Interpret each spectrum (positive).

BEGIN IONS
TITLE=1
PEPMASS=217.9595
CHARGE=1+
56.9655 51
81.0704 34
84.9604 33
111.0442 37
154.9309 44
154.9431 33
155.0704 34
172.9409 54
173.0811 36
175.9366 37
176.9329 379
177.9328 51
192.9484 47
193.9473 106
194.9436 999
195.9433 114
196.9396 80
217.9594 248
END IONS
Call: Reads as inorganic or metal-containing ion. Confidence 0.80. RT = 0.3 min

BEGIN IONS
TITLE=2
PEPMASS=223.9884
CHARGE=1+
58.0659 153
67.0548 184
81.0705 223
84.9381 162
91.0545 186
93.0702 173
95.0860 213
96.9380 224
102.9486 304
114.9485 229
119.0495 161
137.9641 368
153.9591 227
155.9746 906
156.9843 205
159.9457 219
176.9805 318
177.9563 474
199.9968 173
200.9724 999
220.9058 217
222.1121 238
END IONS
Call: Reads as inorganic or metal-containing ion. Confidence 0.65. RT = 0.3 min

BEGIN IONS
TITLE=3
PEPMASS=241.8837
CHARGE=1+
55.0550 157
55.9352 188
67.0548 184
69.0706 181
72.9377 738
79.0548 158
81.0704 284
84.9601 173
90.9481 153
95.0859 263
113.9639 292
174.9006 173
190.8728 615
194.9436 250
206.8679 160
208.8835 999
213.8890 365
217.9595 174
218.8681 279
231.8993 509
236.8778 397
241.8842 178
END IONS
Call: Reads as inorganic or metal-containing ion. Confidence 0.80. RT = 0.3 min

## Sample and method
Sample origin: Mus musculus
Acquired on: Q Exactive
Method: C8 column, positive mode, Q Exactive
Material: heart slices
Project: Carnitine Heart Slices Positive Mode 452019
